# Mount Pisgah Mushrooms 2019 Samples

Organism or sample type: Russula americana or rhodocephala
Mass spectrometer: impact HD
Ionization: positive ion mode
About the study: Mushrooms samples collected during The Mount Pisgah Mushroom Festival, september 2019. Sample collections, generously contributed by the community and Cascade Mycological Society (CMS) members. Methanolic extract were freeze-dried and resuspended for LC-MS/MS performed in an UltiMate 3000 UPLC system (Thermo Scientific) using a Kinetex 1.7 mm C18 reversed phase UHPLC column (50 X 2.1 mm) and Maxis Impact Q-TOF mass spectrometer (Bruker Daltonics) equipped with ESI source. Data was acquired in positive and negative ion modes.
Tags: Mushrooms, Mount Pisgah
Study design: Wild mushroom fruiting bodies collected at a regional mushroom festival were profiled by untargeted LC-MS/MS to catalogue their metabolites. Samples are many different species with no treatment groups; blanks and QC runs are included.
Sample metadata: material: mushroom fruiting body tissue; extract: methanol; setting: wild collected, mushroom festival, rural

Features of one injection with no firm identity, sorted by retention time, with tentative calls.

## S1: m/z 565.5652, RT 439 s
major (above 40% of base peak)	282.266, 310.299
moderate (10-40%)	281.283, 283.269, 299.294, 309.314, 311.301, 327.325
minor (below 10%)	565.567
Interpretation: Candidate ion formulas, none certain: C36H73N2O2+ (59% of fragment height). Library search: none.

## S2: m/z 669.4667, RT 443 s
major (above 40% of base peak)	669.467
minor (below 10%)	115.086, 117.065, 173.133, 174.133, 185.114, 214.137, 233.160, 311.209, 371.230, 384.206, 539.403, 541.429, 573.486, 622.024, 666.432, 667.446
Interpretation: Low-mass fragments fit 173.133 C13H17+, 117.065 C4H9N2O2+. No formula scored well. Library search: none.

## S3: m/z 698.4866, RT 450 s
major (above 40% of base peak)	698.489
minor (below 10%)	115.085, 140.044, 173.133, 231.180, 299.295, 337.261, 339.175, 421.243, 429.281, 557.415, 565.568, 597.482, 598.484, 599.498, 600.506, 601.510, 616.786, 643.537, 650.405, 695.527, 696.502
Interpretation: Neutral losses: H3PO4 to 600.506. Best ion formula, uncertain: C39H70O8P+. The selected precursor is its M+1 isotope peak.

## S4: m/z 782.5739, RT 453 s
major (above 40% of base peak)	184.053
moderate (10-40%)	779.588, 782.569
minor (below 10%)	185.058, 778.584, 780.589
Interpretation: Best ion formula, uncertain: C44H81NO8P+. Another ion of the same compound would help confirm this.

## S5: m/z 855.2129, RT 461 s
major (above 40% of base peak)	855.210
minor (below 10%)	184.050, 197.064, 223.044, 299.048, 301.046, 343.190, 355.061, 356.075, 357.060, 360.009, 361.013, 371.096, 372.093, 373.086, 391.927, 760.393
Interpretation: Best ion formula, uncertain: C42H40NaO18+.

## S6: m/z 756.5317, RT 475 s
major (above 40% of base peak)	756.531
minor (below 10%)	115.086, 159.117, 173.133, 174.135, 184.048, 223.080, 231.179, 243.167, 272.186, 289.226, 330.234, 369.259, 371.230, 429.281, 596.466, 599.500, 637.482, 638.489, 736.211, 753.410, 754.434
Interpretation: Low-mass fragments fit 173.133 C13H17+, 159.117 C12H15+, 115.086 C5H11N2O+. No formula scored well. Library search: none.

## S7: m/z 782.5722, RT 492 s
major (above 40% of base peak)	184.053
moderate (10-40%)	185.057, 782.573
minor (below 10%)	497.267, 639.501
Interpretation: Best ion formula, uncertain: C44H81NO8P+. Another ion of the same compound would help confirm this.

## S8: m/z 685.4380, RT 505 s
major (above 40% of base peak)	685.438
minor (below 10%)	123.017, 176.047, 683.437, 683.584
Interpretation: Best ion formula, uncertain: C42H63NaO4P+. Another ion of the same compound would help confirm this.

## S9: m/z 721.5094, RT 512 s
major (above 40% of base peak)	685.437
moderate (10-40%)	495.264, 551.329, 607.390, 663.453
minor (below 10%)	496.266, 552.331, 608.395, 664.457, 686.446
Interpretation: Best ion formula, uncertain: C44H70N2O4P+. Another ion of the same compound would help confirm this. Some main peaks are unassigned, so the spectrum may be mixed.

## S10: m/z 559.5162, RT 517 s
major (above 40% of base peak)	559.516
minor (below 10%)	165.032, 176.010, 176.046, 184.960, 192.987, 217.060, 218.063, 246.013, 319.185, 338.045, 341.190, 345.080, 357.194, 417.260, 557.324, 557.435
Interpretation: Reads as inorganic or metal-containing ion. This scan alone may not settle the call.

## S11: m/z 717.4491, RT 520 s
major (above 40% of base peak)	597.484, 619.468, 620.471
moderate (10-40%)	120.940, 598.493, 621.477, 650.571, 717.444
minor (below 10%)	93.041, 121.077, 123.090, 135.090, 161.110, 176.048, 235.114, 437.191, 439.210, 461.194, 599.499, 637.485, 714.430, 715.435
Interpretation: Neutral losses: H3PO4 to 619.468. Likely the lipid PA 36:5 (C39H67O8P, [M+Na]+).

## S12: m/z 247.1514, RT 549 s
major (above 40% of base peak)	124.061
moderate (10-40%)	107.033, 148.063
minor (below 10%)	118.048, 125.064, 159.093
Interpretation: No formula scored well. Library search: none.

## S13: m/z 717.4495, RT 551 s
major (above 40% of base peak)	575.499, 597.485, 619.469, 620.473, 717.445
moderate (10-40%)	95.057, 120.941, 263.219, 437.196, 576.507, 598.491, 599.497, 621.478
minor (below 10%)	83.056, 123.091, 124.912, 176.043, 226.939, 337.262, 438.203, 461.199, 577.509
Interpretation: Neutral losses: H3PO4 to 619.469. Likely the lipid PA 36:5 (C39H67O8P, [M+Na]+).

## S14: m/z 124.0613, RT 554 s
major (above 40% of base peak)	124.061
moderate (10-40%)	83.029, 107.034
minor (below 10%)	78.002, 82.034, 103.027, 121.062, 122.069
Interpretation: Neutral losses: NH3 to 107.034. Best ion formula, uncertain: C3H10NO4+. This scan alone may not settle the call.

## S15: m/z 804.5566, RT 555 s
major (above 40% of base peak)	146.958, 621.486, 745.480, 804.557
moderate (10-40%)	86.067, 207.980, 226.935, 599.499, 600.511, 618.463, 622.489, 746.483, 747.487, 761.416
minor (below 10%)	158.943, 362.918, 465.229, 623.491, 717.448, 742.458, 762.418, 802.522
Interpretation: Neutral losses: C3H9N to 745.480. Best ion formula, uncertain: C44H80NNaO8P+. This scan alone may not settle the call.
